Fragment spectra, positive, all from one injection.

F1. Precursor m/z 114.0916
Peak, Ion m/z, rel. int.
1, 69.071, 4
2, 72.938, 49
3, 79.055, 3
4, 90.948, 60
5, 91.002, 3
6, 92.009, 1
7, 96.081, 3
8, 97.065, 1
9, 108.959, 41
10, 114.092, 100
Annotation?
Best ion formula, uncertain: C6H12NO+. Much of the strong signal is not assigned to this ion. Eluted at 18.9 min.

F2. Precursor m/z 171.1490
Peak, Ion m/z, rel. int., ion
1, 55.055, 7, C4H7+
2, 69.071, 15, C5H9+
3, 72.045, 45, C3H6NO+ loss of C6H13N
4, 83.086, 10, C6H11+ loss of C3H8N2O
5, 89.072, 49, C3H9N2O+ loss of C6H10
6, 95.086, 8, C7H11+ loss of C2H8N2O
7, 97.066, 7, C6H9O+ loss of C3H10N2
8, 135.117, 6, 
9, 153.128, 6, 
10, 171.149, 100, precursor
Annotation?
[M+H]+ of C9H18N2O; best candidate, uncertain: 3-Cyclohexyl-1,1-dimethylurea, CN(C)C(=O)NC1CCCCC1. Estimated probability 0.60. Eluted at 18.7 min.
Chance of each structure for C9H18N2O [M+H]+: 3-Cyclohexyl-1,1-dimethylurea, CN(C)C(=O)NC1CCCCC1, p=0.60; other, p=0.40

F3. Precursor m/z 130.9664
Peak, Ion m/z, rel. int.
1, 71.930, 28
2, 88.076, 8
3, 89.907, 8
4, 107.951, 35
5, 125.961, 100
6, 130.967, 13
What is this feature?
Reads as inorganic or metal-containing ion. Estimated probability 0.80. Eluted at 18.7 min.

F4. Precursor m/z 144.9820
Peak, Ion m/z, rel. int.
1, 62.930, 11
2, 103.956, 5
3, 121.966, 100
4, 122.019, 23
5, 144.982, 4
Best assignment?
Reads as inorganic or metal-containing ion. Estimated probability 0.80. Eluted at 18.8 min.

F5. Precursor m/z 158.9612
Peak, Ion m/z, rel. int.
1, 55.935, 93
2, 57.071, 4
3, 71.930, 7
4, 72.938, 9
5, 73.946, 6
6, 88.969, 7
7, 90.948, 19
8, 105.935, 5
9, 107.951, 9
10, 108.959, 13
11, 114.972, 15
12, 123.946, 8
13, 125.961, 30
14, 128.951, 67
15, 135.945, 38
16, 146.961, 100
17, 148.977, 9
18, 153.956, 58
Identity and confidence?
Reads as inorganic or metal-containing ion. Estimated probability 0.80. Eluted at 18.9 min.

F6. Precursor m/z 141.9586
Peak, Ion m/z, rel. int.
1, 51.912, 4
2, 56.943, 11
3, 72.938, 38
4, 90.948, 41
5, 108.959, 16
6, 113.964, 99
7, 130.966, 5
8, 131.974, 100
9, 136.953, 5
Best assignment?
Reads as inorganic or metal-containing ion. Estimated probability 0.80. Eluted at 18.9 min.

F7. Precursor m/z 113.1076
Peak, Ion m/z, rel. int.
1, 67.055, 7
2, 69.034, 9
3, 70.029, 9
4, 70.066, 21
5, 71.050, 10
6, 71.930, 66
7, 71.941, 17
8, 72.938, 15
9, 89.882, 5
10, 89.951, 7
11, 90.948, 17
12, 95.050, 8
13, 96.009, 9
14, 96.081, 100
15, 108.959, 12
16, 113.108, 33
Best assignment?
C6H13N2+; most likely C6H12N2 as [M+H]+. No structure assigned. Eluted at 18.9 min.

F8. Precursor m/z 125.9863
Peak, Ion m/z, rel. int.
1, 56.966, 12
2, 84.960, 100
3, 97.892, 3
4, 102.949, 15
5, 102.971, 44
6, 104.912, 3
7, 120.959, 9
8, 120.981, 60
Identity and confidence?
Reads as inorganic or metal-containing ion. Estimated probability 0.80. Eluted at 18.8 min.

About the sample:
MS platform: Q Exactive
Run details: run type: blank; method: iterative inclusion list acquisition
Study: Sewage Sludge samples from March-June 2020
